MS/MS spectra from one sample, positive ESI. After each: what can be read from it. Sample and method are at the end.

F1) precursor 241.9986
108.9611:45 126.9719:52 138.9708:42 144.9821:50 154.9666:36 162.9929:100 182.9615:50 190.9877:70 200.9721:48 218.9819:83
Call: Reads as inorganic or metal-containing ion. (p = 0.80). RT = 0.2 min

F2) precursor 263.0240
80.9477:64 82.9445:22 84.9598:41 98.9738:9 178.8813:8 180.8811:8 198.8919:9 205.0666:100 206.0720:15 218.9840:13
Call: Reads as inorganic or metal-containing ion. (p = 0.80). RT = 0.3 min

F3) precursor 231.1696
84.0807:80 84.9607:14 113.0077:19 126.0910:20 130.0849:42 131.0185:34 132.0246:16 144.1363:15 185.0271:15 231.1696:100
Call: By mass alone: 84.0807 C5H10N+. RT = 0.3 min

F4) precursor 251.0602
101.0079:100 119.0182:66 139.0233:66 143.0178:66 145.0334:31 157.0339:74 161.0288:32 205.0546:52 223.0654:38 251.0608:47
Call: Neutral losses: CO to 223.0654, CH2O2 to 205.0546, C5H8O4 to 119.0182. RT = 0.3 min

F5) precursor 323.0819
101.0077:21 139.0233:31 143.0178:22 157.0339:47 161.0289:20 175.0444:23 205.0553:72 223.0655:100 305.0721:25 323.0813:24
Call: Neutral losses: H2O to 305.0721, C6H10O5 to 161.0289, C6H12O6 to 143.0178. RT = 0.3 min

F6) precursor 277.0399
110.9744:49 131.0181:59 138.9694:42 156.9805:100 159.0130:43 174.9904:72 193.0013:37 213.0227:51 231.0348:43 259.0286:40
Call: Neutral losses: H2O to 259.0286, CH2O2 to 231.0348, CH2O2 + H2O to 213.0227. RT = 0.4 min

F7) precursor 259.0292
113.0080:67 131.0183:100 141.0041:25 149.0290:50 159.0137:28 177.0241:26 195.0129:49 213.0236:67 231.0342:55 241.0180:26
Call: Neutral losses: H2O to 241.0180, CO to 231.0342, CH2O2 to 213.0236, CH2O2 + H2O to 195.0129. RT = 0.4 min

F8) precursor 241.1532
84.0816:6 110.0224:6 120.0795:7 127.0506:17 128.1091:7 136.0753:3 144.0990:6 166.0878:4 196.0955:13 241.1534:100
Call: Tentative composition C12H21N2O3+. This scan alone may not settle the call. (p = 0.66). RT = 0.5 min.
Peak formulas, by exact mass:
  241.1534 = precursor
  196.0955 = C10H14NO3+ loss of C2H7N
  166.0878 = C9H12NO2+ loss of C3H9NO
  136.0753 = C8H10NO+
  127.0506 = C5H7N2O2+
  110.0224 = C5H4NO2+
  84.0816 = C5H10N+

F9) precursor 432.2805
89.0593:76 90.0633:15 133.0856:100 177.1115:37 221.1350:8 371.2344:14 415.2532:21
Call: [M+NH4]+ of C18H38O10, probably Nonaethylene glycol, OCCOCCOCCOCCOCCOCCOCCOCCOCCO. Likely class: Organooxygen compounds. (p = 0.87). RT = 3.0 min.
Candidates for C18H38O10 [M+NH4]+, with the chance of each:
  Nonaethylene glycol, OCCOCCOCCOCCOCCOCCOCCOCCOCCO 0.87
  not listed 0.13
Peak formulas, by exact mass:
  415.2532 = C18H39O10+ loss of NH3
  221.1350 = C17H17+
  177.1115 = C8H17O4+
  133.0856 = C6H13O3+
  89.0593 = C4H9O2+

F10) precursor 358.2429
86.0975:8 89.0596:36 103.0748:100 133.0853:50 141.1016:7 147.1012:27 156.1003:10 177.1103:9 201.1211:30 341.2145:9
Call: [M+NH4]+ of C15H32O8, probably COCCOCCOCCOCCOCCOCCOCCO. Likely class: Organooxygen compounds. (p = 0.73). RT = 3.1 min.
Candidates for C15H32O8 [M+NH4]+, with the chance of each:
  COCCOCCOCCOCCOCCOCCOCCO 0.73
  not listed 0.27
Peak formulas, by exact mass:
  147.1012 = C7H15O3+
  133.0853 = C6H13O3+
  103.0748 = C5H11O2+
  89.0596 = C4H9O2+

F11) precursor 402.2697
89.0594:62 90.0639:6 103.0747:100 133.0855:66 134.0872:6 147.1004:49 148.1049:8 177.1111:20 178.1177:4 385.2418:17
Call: [M+NH4]+ of C17H36O9, probably COCCOCCOCCOCCOCCOCCOCCOCCO. Likely class: Organooxygen compounds. (p = 0.77). RT = 3.2 min.
Candidates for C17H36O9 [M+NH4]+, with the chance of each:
  COCCOCCOCCOCCOCCOCCOCCOCCO 0.77
  not listed 0.23
Peak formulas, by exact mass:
  385.2418 = C17H37O9+ loss of NH3
  177.1111 = C8H17O4+
  133.0855 = C6H13O3+
  103.0747 = C5H11O2+
  89.0594 = C4H9O2+

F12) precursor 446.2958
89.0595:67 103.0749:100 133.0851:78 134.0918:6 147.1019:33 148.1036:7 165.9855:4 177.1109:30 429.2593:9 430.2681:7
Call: [M+NH4]+ of C19H40O10, probably nonaethylene glycol monomethyl ether, COCCOCCOCCOCCOCCOCCOCCOCCOCCO. Likely class: Organooxygen compounds. (p = 0.72). RT = 3.3 min.
Candidates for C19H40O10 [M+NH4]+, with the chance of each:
  nonaethylene glycol monomethyl ether, COCCOCCOCCOCCOCCOCCOCCOCCOCCO 0.72
  not listed 0.28
Peak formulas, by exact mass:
  430.2681 = C18H40NO10+ loss of CH4
  177.1109 = C8H17O4+
  147.1019 = C7H15O3+
  133.0851 = C6H13O3+
  103.0749 = C5H11O2+
  89.0595 = C4H9O2+

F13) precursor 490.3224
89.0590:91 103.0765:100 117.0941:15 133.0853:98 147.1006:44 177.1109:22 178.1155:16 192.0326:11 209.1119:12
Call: [M+NH4]+ of C21H44O11, probably COCCOCCOCCOCCOCCOCCOCCOCCOCCOCCO. Likely class: Organooxygen compounds. (p = 0.74). RT = 3.4 min.
Candidates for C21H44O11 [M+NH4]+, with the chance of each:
  COCCOCCOCCOCCOCCOCCOCCOCCOCCOCCO 0.74
  not listed 0.26
Peak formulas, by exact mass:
  177.1109 = C8H17O4+
  147.1006 = C7H15O3+
  133.0853 = C6H13O3+
  103.0765 = C5H11O2+
  89.0590 = C4H9O2+

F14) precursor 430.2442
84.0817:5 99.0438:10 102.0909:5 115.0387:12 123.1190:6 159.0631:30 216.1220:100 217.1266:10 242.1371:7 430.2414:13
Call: [M+H]+ of C21H35NO8, probably COC(=O)CCC(=O)OCCN1C(C)(C)CC(OC(=O)CCC(=O)OC)CC1(C)C. Likely class: Carboxylic acids and derivatives. (p = 0.78). RT = 3.5 min.
Candidates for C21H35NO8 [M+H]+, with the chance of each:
  COC(=O)CCC(=O)OCCN1C(C)(C)CC(OC(=O)CCC(=O)OC)CC1(C)C 0.78
  not listed 0.22
Peak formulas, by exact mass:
  430.2414 = precursor
  242.1371 = C12H20NO4+
  216.1220 = C10H18NO4+
  115.0387 = C5H7O3+
  102.0909 = C5H12NO+
  99.0438 = C5H7O2+
  84.0817 = C5H10N+ tetrahydropyridinium (piperidine type)

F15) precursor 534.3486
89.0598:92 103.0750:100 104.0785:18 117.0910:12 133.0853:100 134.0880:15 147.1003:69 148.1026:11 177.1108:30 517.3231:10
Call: [M+NH4]+ of C23H48O12, probably COCCOCCOCCOCCOCCOCCOCCOCCOCCOCCOCCO. (p = 0.76). RT = 3.5 min.
Candidates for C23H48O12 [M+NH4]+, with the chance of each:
  COCCOCCOCCOCCOCCOCCOCCOCCOCCOCCOCCO 0.76
  not listed 0.24
Peak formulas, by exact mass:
  517.3231 = C23H49O12+ loss of NH3
  133.0853 = C6H13O3+
  117.0910 = C6H13O2+
  103.0750 = C5H11O2+
  89.0598 = C4H9O2+

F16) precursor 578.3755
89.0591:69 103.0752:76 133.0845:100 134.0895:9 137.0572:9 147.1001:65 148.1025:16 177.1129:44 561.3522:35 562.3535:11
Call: Neutral losses: NH3 to 561.3522. By mass alone: 89.0591 C4H9O2+. RT = 3.6 min

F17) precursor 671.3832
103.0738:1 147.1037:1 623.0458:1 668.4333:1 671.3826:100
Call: Composition C29H60NaO15+; not identified further. Another ion of the same compound would help confirm this. RT = 3.7 min

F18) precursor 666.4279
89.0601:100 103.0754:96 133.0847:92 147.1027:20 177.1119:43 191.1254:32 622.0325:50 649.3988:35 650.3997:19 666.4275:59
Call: Tentatively COCCOCCOCCOCCOCCOCCOCCOCCOCCOCCOCCOCCOCCOCCO (C29H60O15, [M+NH4]+). Likely class: Organooxygen compounds. (p = 0.69). RT = 3.7 min.
Candidates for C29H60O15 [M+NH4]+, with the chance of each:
  COCCOCCOCCOCCOCCOCCOCCOCCOCCOCCOCCOCCOCCOCCO 0.69
  not listed 0.31
Peak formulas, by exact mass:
  666.4275 = precursor
  650.3997 = C28H60NO15+ loss of CH4
  649.3988 = C29H61O15+ loss of NH3
  177.1119 = C8H17O4+
  147.1027 = C7H15O3+
  103.0754 = C5H11O2+
  89.0601 = C4H9O2+

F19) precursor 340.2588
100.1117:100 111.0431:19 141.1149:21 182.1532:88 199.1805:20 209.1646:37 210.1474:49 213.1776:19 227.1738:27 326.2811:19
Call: Tentative composition C18H34N3O3+. (p = 0.61). RT = 3.8 min.
Candidates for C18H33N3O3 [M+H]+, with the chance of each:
  O=C1CCCCCNC(=O)CCCCC(=O)NCCCCCCN1 (in silico) 0.23
  not listed 0.77
Peak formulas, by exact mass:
  227.1738 = C12H23N2O2+
  210.1474 = C12H20NO2+
  209.1646 = C12H21N2O+
  199.1805 = C11H23N2O+
  182.1532 = C11H20NO+
  100.1117 = C6H14N+

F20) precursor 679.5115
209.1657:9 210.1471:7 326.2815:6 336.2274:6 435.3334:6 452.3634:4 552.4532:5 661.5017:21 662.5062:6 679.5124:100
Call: Tentatively O=C1CCCCC(=O)NCCCCCCNC(=O)CCCCC(=O)NCCCCCCNC(=O)CCCCC(=O)NCCCCCCN1 (C36H66N6O6, [M+H]+). (p = 0.53). RT = 3.8 min.
Candidates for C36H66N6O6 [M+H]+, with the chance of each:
  O=C1CCCCC(=O)NCCCCCCNC(=O)CCCCC(=O)NCCCCCCNC(=O)CCCCC(=O)NCCCCCCN1 0.53
  O=C1CCCCCNC(=O)CCCCCNC(=O)CCCCCNC(=O)CCCCCNC(=O)CCCCCNC(=O)CCCCCN1 0.07
  not listed 0.40
Peak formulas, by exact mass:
  679.5124 = precursor
  661.5017 = C36H65N6O5+ loss of H2O
  452.3634 = C24H46N5O3+
  326.2815 = C18H36N3O2+
  210.1471 = C7H20N3O4+
  209.1657 = C12H21N2O+

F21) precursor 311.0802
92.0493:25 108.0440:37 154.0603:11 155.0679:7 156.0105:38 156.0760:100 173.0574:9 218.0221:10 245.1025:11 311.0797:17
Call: [M+H]+ of C12H14N4O4S, probably Sulfadimethoxine, COc1cc(NS(=O)(=O)c2ccc(N)cc2)nc(OC)n1. (p = 0.79). RT = 3.9 min.
Candidates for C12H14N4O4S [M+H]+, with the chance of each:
  Sulfadimethoxine, COc1cc(NS(=O)(=O)c2ccc(N)cc2)nc(OC)n1 0.79
  sulphamoprine, COc1cc(OC)nc(NS(=O)(=O)c2ccc(N)cc2)n1 0.09
  Sulfadoxine, COc1ncnc(NS(=O)(=O)c2ccc(N)cc2)c1OC 0.05
  not listed 0.07
Peak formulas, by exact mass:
  311.0797 = precursor
  245.1025 = C12H13N4O2+ loss of H2O2S
  173.0574 = C6H9N2O4+
  156.0760 = C6H10N3O2+
  154.0603 = C6H8N3O2+
  108.0440 = C6H6NO+
  92.0493 = C6H6N+

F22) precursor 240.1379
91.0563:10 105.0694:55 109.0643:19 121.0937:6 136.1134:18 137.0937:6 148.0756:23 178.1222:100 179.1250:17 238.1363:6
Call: Likely formula C16H17NO ([M+H]+, ion C16H18NO+). RT = 5.0 min

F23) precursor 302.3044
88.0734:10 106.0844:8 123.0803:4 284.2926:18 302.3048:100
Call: Composition C18H40NO2+; not identified further. This scan alone may not settle the call. RT = 6.0 min

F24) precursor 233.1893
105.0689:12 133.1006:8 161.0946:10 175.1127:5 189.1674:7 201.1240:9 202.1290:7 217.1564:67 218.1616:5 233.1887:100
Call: Composition C16H25O+; not identified further. This scan alone may not settle the call. RT = 7.1 min

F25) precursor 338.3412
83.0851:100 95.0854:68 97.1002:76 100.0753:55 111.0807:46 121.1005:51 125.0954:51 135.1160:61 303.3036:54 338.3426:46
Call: Likely formula C22H43NO ([M+H]+, ion C22H44NO+). Likely class: Fatty Acyls. (p = 0.96). RT = 9.8 min.
Peak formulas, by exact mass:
  338.3426 = precursor
  303.3036 = C22H39+ loss of H2O + NH3
  135.1160 = C10H15+
  125.0954 = C8H13O+
  121.1005 = C9H13+
  111.0807 = C7H11O+
  100.0753 = C5H10NO+
  97.1002 = C7H13+
  95.0854 = C7H11+
  83.0851 = C6H11+

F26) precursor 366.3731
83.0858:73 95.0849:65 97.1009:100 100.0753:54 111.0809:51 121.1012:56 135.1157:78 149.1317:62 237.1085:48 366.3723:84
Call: Tentatively the lipid FA 24:1 amide (C24H47NO, [M+H]+). (p = 0.52). RT = 9.8 min.
Peak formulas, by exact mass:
  366.3723 = precursor
  149.1317 = C11H17+
  135.1157 = C10H15+
  121.1012 = C9H13+
  111.0809 = C7H11O+
  100.0753 = C5H10NO+
  97.1009 = C7H13+
  95.0849 = C7H11+
  83.0858 = C6H11+

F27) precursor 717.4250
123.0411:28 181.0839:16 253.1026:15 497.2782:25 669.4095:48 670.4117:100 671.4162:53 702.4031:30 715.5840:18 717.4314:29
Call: Neutral losses: CH2O2 to 671.4162. RT = 10.1 min

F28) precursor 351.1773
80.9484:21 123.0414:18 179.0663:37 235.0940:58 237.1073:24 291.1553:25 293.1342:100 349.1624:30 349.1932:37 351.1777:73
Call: Likely formula C17H28O6 ([M+Na]+, ion C17H28NaO6+). (p = 0.81). RT = 10.6 min.
Peak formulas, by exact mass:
  351.1777 = precursor
  293.1342 = C14H22NaO5+ loss of C3H6O
  291.1553 = C15H24NaO4+ loss of C2H4O2
  235.0940 = C11H16NaO4+
  123.0414 = C5H8NaO2+

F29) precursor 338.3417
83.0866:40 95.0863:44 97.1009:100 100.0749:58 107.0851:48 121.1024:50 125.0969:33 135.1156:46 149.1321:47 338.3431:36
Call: Tentatively the lipid FA 22:1 amide (C22H43NO, [M+H]+). (p = 0.56). RT = 10.8 min.
Peak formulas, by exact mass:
  338.3431 = precursor
  149.1321 = C11H17+
  125.0969 = C8H13O+
  121.1024 = C9H13+
  107.0851 = C8H11+
  100.0749 = C5H10NO+
  97.1009 = C7H13+
  95.0863 = C7H11+
  83.0866 = C6H11+

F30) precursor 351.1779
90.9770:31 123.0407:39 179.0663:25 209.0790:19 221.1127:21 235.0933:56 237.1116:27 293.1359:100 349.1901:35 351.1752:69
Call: Likely formula C17H28O6 ([M+Na]+, ion C17H28NaO6+). (p = 0.81). RT = 11.1 min.
Peak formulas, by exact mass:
  351.1752 = precursor
  293.1359 = C14H22NaO5+ loss of C3H6O
  235.0933 = C11H16NaO4+
  209.0790 = C9H14NaO4+
  123.0407 = C5H8NaO2+

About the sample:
Source given for the study: fish gut microbiome
Mass spectrometer: maXis
Method: maXis LC-MS/MS
Material: gut microbiome culture with seaweed
Dataset: Seaweed Digestion Cultures
MassIVE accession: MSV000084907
